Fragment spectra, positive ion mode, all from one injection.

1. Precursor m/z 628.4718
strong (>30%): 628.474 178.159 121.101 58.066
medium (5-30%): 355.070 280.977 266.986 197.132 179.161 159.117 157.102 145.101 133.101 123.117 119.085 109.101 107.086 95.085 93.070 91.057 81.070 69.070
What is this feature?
Tentative formulas, best first: C42H62NO3+ (84% of fragment height); C34H66N3O5S+ (91% of fragment height). Assuming C42H62NO3+: assigned ions: 197.132 C15H17+, 178.159 C12H20N+, 159.117 C12H15+, 157.102 C12H13+, 145.101 C11H13+, 133.101 C10H13+, 123.117 C9H15+, 121.101 C9H13+, 119.085 C9H11+, 109.101 C8H13+, 107.086 C8H11+, 95.085 C7H11+, 93.070 C7H9+, 81.070 C6H9+, 69.070 C5H9+, 58.066 C3H8N+. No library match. RT = 641 s

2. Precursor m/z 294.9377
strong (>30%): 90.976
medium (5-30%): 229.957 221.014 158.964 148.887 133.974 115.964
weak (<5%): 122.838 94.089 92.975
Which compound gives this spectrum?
Likely inorganic or metal-containing ion. RT = 627 s

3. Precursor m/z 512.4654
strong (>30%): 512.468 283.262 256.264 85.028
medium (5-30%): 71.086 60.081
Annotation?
Ion formula probably C31H62NO4+. A better scan would help confirm this. RT = 564 s.
Peak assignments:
- m/z 60.081 C3H10N+
- m/z 71.086 C5H11+
- m/z 85.028 C4H5O2+
- m/z 256.264 C16H34NO+
- m/z 512.468 C31H62NO4+ precursor

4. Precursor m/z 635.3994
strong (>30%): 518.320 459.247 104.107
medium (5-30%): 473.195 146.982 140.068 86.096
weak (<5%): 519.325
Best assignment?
No formula scored well. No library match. RT = 454 s

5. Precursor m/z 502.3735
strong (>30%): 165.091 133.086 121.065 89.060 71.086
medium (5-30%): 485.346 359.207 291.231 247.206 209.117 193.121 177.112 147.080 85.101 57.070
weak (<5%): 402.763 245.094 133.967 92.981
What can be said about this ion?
Tentatively CCCCCCCCCc1ccc(OCCOCCOCCOCCOCCOCCO)cc1 or a related isomer (C27H48O7, [M+NH4]+). RT = 501 s.
Peak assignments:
- m/z 57.070 C4H9+
- m/z 71.086 C5H11+
- m/z 85.101 C6H13+
- m/z 121.065 C8H9O+
- m/z 147.080 C10H11O+
- m/z 165.091 C10H13O2+
- m/z 193.121 C12H17O2+
- m/z 209.117 C12H17O3+
- m/z 247.206 C17H27O+
- m/z 359.207 C18H31O7+
- m/z 485.346 C27H49O7+ loss of NH3
Structure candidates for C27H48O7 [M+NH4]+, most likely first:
- CCCCCCC(C)(C)c1ccc(OCCOCCOCCOCCOCCOCCO)cc1, p=0.21
- CCCCCCCCCc1ccc(OCCOCCOCCOCCOCCOCCO)cc1, p=0.14
- not listed, p=0.65

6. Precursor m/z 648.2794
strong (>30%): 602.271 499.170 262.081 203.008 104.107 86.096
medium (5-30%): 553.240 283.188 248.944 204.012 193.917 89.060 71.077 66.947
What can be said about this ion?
No formula scored well. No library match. RT = 450 s

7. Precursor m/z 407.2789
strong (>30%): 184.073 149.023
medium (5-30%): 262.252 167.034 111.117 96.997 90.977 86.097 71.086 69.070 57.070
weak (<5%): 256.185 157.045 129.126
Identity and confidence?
No formula scored well. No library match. RT = 536 s

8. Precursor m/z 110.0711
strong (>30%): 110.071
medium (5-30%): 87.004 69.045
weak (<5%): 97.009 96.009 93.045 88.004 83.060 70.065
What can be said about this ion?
The ion is C5H8N3+. A better scan would help confirm this. RT = 768 s

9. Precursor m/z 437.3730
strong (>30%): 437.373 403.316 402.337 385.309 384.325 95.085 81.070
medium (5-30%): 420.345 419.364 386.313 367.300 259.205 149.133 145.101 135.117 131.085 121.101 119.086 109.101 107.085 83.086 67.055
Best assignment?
Losses from the precursor: H2O to 419.364, H2O + NH3 to 402.337. Tentative formulas, best first: C26H49N2O3+ (69% of fragment height). Top candidate: [M+H]+ of C26H48N2O3. Assuming C26H49N2O3+: fragments: 419.364 C26H47N2O2+, 402.337 C26H44NO2+, 384.325 C26H42NO+, 149.133 C11H17+, 145.101 C11H13+, 135.117 C10H15+, 131.085 C10H11+, 121.101 C9H13+, 119.086 C9H11+, 109.101 C8H13+, 107.085 C8H11+, 95.085 C7H11+, 83.086 C6H11+, 81.070 C6H9+, 67.055 C5H7+. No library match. RT = 475 s

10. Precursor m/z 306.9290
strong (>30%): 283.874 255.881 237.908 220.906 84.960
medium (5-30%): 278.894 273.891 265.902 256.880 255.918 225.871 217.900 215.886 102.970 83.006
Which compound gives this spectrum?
Likely inorganic or metal-containing ion. RT = 785 s

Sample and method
Organism or sample type: Homo sapiens
Acquired on: Q Exactive
Preparation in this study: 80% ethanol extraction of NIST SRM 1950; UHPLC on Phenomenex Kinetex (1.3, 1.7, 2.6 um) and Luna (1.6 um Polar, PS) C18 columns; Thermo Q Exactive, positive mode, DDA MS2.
Material: serum (NIST SRM 1950)
Dose: dilution factor 5
Extract: 80% ethanol
Method: Luna 1.6 um C18 Polar
Data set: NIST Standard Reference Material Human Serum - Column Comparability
